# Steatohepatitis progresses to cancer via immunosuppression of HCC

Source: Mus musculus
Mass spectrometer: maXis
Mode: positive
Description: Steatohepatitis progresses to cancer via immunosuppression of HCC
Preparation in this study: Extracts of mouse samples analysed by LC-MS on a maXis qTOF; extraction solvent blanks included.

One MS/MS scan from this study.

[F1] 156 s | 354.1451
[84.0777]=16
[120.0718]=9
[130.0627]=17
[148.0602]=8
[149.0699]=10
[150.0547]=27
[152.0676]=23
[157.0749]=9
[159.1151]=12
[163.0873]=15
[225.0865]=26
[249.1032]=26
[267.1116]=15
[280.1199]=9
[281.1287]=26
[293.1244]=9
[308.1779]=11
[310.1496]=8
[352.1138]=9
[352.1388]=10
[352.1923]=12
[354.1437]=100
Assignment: Tentative composition C19H20N3O4+.
